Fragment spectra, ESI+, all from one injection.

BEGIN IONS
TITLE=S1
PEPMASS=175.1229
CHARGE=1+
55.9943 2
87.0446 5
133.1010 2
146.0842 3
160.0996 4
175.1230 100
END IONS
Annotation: Ion formula C11H15N2+; adduct and structure open. This scan alone may not settle the call. Elutes at 304 s. Collision energy 35.
Peaks:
  133.1010 = C10H13+ loss of CH2N2
  146.0842 = C9H10N2+•
  160.0996 = C10H12N2+•
  175.1230 = C11H15N2+ (precursor)

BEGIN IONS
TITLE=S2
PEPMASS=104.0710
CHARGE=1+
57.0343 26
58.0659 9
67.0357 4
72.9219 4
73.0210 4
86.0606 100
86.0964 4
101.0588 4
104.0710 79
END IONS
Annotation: Likely 3-aminoisobutanoic acid, CC(CN)C(=O)O (C4H9NO2, [M+H]+). Elutes at 304 s. Collision energy 35.
Peaks:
  57.0343 = C3H5O+ loss of CH5NO
  58.0659 = C3H8N+ loss of CH2O2
  86.0606 = C4H8NO+ loss of H2O
  104.0710 = C4H10NO2+ (precursor)
Ranked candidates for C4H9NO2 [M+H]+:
  3-aminoisobutanoic acid, CC(CN)C(=O)O, p=0.80
  something else, p=0.20

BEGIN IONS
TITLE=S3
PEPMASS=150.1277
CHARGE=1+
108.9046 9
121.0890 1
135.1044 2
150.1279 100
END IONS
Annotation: Ion formula C10H16N+; adduct and structure open. Elutes at 304 s. Collision energy 35.

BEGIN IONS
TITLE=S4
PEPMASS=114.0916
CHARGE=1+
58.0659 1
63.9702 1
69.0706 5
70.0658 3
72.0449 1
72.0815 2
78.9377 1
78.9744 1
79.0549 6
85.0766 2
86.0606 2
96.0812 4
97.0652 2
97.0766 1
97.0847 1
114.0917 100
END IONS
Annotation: Ion C6H12NO+, likely [M+H]+ of C6H11NO; structure open. Elutes at 305 s. Collision energy 35.
Peaks:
  58.0659 = C3H8N+ loss of C3H4O
  69.0706 = C5H9+ loss of CH3NO
  70.0658 = C4H8N+ loss of C2H4O
  72.0449 = C3H6NO+ loss of C3H6
  72.0815 = C4H10N+ loss of C2H2O
  79.0549 = C6H7+ loss of H2O + NH3
  86.0606 = C4H8NO+ loss of C2H4
  96.0812 = C6H10N+ loss of H2O
  97.0652 = C6H9O+ loss of NH3
  114.0917 = C6H12NO+ (precursor)
Ranked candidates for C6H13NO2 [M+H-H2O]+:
  Aminocaproic acid, NCCCCCC(=O)O, p=0.08
  Leucine, CC(C)CC(N)C(=O)O, p=0.03
  something else, p=0.89

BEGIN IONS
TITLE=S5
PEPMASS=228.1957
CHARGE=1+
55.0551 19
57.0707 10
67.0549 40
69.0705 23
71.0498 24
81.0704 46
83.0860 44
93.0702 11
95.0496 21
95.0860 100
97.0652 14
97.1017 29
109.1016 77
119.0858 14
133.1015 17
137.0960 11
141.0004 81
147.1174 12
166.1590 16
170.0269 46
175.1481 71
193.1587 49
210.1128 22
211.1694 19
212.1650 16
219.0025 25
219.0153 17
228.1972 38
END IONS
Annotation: Ion C13H26NO2+, likely [M+H]+ of C13H25NO2; structure open. Elutes at 305 s. Collision energy 35.
Peaks:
  55.0551 = C4H7+ loss of C9H19NO2
  57.0707 = C4H9+ loss of C9H17NO2
  67.0549 = C5H7+ loss of C8H19NO2
  69.0705 = C5H9+ loss of C8H17NO2
  71.0498 = C4H7O+ loss of C9H19NO
  81.0704 = C6H9+ loss of C7H17NO2
  83.0860 = C6H11+ loss of C7H15NO2
  93.0702 = C7H9+ loss of C6H17NO2
  95.0496 = C6H7O+ loss of C7H19NO
  95.0860 = C7H11+ loss of C6H15NO2
  97.0652 = C6H9O+ loss of C7H17NO
  97.1017 = C7H13+ loss of C6H13NO2
  109.1016 = C8H13+ loss of C5H13NO2
  119.0858 = C9H11+ loss of C4H15NO2
  133.1015 = C10H13+ loss of C3H13NO2
  147.1174 = C11H15+ loss of C2H11NO2
  166.1590 = C11H20N+ loss of C2H6O2
  175.1481 = C13H19+ loss of 2 H2O + NH3
  193.1587 = C13H21O+ loss of H2O + NH3
  211.1694 = C13H23O2+ loss of NH3
  212.1650 = C12H22NO2+ loss of CH4
  228.1972 = C13H26NO2+ (precursor)
Ranked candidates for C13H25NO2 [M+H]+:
  13-aminotridec-8-enoic acid, NCCCCC=CCCCCCCC(=O)O, p=0.33
  something else, p=0.67

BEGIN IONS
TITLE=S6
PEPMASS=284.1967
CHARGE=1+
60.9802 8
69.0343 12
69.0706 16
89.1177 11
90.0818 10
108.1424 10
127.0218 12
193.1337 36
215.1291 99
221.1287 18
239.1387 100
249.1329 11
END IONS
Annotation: Best ion formula, uncertain: C14H26N3O3+. This scan alone may not settle the call. Elutes at 306 s. Collision energy 35.

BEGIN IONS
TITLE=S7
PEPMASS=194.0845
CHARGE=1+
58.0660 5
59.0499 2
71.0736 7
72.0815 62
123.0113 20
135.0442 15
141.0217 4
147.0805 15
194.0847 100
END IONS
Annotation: Best ion formula, uncertain: C7H16NO3S+. Elutes at 309 s. Collision energy 35.
Peaks:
  58.0660 = C3H8N+ loss of C4H8O3S
  72.0815 = C4H10N+ loss of C3H6O3S
  123.0113 = C3H7O3S+ loss of C4H9N
  194.0847 = C7H16NO3S+ (precursor)

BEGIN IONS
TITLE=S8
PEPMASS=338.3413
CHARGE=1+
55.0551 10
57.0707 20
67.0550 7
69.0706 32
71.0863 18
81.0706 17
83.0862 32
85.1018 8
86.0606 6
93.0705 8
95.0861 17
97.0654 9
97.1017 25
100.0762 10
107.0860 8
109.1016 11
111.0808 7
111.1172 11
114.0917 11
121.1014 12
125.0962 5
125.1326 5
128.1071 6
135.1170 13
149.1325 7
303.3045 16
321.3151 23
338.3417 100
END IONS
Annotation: Ion C22H44NO+, likely [M+H]+ of C22H43NO; structure open. Likely class: Fatty Acyls. Elutes at 309 s. Collision energy 35.
Peaks:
  55.0551 = C4H7+
  57.0707 = C4H9+
  67.0550 = C5H7+
  69.0706 = C5H9+
  71.0863 = C5H11+
  81.0706 = C6H9+
  83.0862 = C6H11+
  85.1018 = C6H13+
  86.0606 = C4H8NO+
  93.0705 = C7H9+
  95.0861 = C7H11+
  97.0654 = C6H9O+
  97.1017 = C7H13+
  100.0762 = C5H10NO+
  107.0860 = C8H11+
  109.1016 = C8H13+
  111.0808 = C7H11O+
  111.1172 = C8H15+
  114.0917 = C6H12NO+
  121.1014 = C9H13+
  125.0962 = C8H13O+
  125.1326 = C9H17+
  128.1071 = C7H14NO+
  135.1170 = C10H15+
  149.1325 = C11H17+ loss of C11H27NO
  338.3417 = C22H44NO+ (precursor)

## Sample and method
MS platform: Q Exactive
Method: HILIC positive mode DDA
Run type: blank
Study: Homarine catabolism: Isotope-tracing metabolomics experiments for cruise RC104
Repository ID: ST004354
